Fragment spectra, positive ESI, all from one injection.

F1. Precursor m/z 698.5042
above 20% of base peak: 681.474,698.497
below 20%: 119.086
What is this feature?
Ion formula probably C42H68NO7+. (p = 0.58). It comes off at 6.1 min.
Peak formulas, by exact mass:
119.086 = C9H11+
681.474 = C42H65O7+
698.497 = precursor
Structure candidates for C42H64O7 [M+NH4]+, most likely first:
CCCCCCCCCCCCCCCCCC(=O)OCC(O)C1OC(c2ccc(C)c(C)c2)OC2COC(c3ccc(C)c(C)c3)OC21 (0.14)
something else (0.86)

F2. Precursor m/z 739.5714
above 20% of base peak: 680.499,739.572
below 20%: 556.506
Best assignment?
Probably SM 35:1;O2, C40H81N2O6P, as [M+Na]+. (p = 0.79). It comes off at 6.1 min.
Peak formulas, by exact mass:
680.499 = C37H72NNaO6P+
739.572 = precursor

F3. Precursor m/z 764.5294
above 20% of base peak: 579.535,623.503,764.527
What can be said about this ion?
Ion formula probably C43H75NO8P+. A better scan would help confirm this. It comes off at 6.3 min.

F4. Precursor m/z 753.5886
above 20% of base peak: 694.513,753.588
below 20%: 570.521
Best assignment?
Probably SM 36:1;O2, C41H83N2O6P, as [M+Na]+. (p = 0.73). It comes off at 6.6 min.
Peak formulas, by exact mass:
694.513 = C38H74NNaO6P+
753.588 = precursor

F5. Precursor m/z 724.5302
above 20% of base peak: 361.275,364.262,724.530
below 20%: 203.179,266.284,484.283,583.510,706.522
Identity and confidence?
Tentatively the lipid PE O-36:5 (C41H74NO7P, [M+H]+). (p = 0.59). It comes off at 6.7 min.
Peak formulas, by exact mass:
203.179 = C15H23+
266.284 = C18H36N+
361.275 = C23H37O3+
484.283 = C25H43NO6P+
583.510 = C39H67O3+
706.522 = C41H73NO6P+
724.530 = precursor

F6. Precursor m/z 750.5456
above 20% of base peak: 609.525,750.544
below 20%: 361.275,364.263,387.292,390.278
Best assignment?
Composition C43H77NO7P+; not identified further. It comes off at 6.7 min.

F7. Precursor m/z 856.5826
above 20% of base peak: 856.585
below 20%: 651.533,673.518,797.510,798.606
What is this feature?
Ion C48H84NNaO8P+, likely [M+Na]+ of C48H84NO8P; structure open. Class: Glycerophospholipids. (p = 0.88). It comes off at 6.8 min.
Peak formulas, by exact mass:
797.510 = C45H75NaO8P+
856.585 = precursor

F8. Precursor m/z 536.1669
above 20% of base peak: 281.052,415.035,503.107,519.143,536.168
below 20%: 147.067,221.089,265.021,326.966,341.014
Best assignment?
Likely siloxane background ion. (p = 0.95). It comes off at 7.0 min.

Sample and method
Organism: Homo sapiens
Run details: material: plasma
Title: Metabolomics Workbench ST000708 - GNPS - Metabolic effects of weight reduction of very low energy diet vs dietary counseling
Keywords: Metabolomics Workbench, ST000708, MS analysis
